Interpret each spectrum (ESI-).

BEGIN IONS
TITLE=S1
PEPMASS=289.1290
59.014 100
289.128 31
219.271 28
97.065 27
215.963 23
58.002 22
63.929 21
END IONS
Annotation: Best ion formula, uncertain: C13H21O7-. A better scan would help confirm this. It comes off at 0.6 min. Collision energy 30.

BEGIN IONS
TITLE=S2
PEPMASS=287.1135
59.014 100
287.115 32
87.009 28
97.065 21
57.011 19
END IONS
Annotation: Best ion formula, uncertain: C13H19O7-. The spectrum may be mixed. It comes off at 0.6 min. Collision energy 30.

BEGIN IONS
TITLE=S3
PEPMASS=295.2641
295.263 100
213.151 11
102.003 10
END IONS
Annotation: Best ion formula, uncertain: C19H35O2-. A better scan would help confirm this. It comes off at 0.6 min. Collision energy 30.

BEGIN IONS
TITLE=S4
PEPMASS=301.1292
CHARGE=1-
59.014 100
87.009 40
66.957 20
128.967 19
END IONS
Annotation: Peaks explained: 87.009 C3H3O3-, 59.014 C2H3O2-. Best ion formula, uncertain: C14H21O7-. The spectrum may be mixed. It comes off at 0.6 min. Collision energy 30.

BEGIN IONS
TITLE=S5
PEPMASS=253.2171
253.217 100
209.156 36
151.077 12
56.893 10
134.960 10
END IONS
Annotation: Best ion formula, uncertain: C16H29O2-. It comes off at 0.6 min. Collision energy 30.

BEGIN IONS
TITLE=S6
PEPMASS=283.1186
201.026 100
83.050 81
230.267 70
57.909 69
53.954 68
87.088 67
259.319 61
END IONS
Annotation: Best ion formula, uncertain: C14H19O6-. A better scan would help confirm this. The spectrum may be mixed. It comes off at 0.6 min. Collision energy 30.

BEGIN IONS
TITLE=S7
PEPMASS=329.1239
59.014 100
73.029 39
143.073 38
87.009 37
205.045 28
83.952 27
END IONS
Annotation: Best ion formula, uncertain: C15H21O8-. A better scan would help confirm this. The spectrum may be mixed. It comes off at 0.6 min. Collision energy 30.

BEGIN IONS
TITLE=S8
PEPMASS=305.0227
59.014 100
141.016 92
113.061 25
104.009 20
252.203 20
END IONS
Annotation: Likely salt cluster ion: C8H12O8Na3-. The spectrum may be mixed. It comes off at 0.6 min. Collision energy 30.

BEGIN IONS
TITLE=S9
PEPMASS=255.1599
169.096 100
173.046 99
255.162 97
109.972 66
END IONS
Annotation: Best ion formula, uncertain: C14H23O4-. A better scan would help confirm this. The spectrum may be mixed. It comes off at 0.6 min. Collision energy 30.

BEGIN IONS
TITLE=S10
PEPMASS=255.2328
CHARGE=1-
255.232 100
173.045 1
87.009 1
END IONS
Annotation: The ion is C16H31O2-. A better scan would help confirm this. It comes off at 0.6 min. Collision energy 30.

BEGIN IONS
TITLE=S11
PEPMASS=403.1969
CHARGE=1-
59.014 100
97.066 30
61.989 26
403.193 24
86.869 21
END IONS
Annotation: Best ion formula, uncertain: C19H31O9-. A better scan would help confirm this. It comes off at 0.6 min. Collision energy 30.

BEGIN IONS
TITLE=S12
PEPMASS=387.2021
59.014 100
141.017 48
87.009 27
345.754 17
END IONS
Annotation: Best ion formula, uncertain: C19H31O8-. The spectrum may be mixed. It comes off at 0.6 min. Collision energy 30.

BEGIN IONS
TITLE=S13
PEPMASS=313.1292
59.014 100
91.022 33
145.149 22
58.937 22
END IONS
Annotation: Best ion formula, uncertain: C15H21O7-. A better scan would help confirm this. The spectrum may be mixed. It comes off at 0.6 min. Collision energy 30.

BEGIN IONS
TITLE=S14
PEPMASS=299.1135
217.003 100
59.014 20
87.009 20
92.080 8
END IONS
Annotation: Best ion formula, uncertain: C14H19O7-. This ion alone may not settle the call. Much of the strong signal is not assigned to this ion. The spectrum may be mixed. It comes off at 0.6 min. Collision energy 30.

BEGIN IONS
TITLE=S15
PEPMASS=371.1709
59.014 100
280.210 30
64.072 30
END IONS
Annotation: Best ion formula, uncertain: C18H27O8-. The spectrum may be mixed. It comes off at 0.6 min. Collision energy 30.

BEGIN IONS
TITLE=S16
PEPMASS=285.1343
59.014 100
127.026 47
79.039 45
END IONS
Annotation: Best ion formula, uncertain: C14H21O6-. A better scan would help confirm this. The spectrum may be mixed. It comes off at 0.6 min. Collision energy 30.

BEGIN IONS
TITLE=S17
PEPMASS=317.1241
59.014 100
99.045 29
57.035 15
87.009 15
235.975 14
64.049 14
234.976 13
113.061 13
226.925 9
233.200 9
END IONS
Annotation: The ion is C14H21O8-. A better scan would help confirm this. The spectrum may be mixed. It comes off at 0.6 min. Collision energy 30.

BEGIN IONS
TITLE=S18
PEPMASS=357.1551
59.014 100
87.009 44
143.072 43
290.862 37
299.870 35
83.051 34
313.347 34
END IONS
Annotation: The ion is C17H25O8-. A better scan would help confirm this. The spectrum may be mixed. It comes off at 0.6 min. Collision energy 30.

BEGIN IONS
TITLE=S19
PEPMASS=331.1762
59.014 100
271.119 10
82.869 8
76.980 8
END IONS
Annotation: The ion is C16H27O7-. A better scan would help confirm this. The spectrum may be mixed. It comes off at 0.6 min. Collision energy 30.

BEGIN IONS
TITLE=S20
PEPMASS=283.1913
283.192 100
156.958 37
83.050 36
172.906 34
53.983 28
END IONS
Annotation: The ion is C16H27O4-. A better scan would help confirm this. The spectrum may be mixed. It comes off at 0.6 min. Collision energy 30.

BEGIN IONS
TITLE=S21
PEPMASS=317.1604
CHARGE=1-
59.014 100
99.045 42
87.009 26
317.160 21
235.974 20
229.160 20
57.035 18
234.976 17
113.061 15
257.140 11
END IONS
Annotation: Best ion formula, uncertain: C15H25O7-. It comes off at 0.6 min. Collision energy 30.

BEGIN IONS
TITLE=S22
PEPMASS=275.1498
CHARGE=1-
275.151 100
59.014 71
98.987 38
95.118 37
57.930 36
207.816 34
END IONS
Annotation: The ion is C13H23O6-. A better scan would help confirm this. It comes off at 0.6 min. Collision energy 30.

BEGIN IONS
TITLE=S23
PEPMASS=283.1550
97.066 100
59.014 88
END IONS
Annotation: Best ion formula, uncertain: C15H23O5-. This ion alone may not settle the call. The spectrum may be mixed. It comes off at 0.6 min. Collision energy 30.

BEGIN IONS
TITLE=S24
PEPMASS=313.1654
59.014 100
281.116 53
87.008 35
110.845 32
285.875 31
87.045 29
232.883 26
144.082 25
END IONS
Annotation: The ion is C16H25O6-. A better scan would help confirm this. The spectrum may be mixed. It comes off at 0.6 min. Collision energy 30.

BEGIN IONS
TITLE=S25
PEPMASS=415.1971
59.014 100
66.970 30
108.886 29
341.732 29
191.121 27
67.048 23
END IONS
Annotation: The ion is C20H31O9-. A better scan would help confirm this. Much of the strong signal is not assigned to this ion. The spectrum may be mixed. It comes off at 0.6 min. Collision energy 30.

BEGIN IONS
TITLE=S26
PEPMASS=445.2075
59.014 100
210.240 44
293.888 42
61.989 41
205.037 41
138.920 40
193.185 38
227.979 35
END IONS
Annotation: Best ion formula, uncertain: C21H33O10-. A better scan would help confirm this. Much of the strong signal is not assigned to this ion. The spectrum may be mixed. It comes off at 0.6 min. Collision energy 30.

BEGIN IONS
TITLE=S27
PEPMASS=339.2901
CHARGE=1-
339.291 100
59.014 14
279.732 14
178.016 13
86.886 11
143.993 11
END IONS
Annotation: Best ion formula, uncertain: C21H39O3-. A better scan would help confirm this. The spectrum may be mixed. It comes off at 0.6 min. Collision energy 30.

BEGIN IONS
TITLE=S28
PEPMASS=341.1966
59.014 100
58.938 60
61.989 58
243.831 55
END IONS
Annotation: Best ion formula, uncertain: C18H29O6-. The spectrum may be mixed. It comes off at 0.6 min. Collision energy 30.

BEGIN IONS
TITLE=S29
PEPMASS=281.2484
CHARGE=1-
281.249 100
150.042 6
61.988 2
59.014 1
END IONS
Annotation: Best ion formula, uncertain: C18H33O2-. This ion alone may not settle the call. It comes off at 0.6 min. Collision energy 30.

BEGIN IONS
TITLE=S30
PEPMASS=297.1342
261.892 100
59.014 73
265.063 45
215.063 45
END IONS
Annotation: Best ion formula, uncertain: C15H21O6-. A better scan would help confirm this. The spectrum may be mixed. It comes off at 0.6 min. Collision energy 30.

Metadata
Species: Caenorhabditis elegans
Mass spectrometer: Thermo Orbitrap ID-X Tribrid
Study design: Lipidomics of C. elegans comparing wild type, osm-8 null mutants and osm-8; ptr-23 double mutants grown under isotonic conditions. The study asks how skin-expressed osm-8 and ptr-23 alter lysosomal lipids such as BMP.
Medium: NGM plates with OP50, 51 mM NaCl
Genotype: wild type
Time: day 1 adult
Method: negative mode lipidomics, C18
Material: whole worms (day 1 adults)
Project: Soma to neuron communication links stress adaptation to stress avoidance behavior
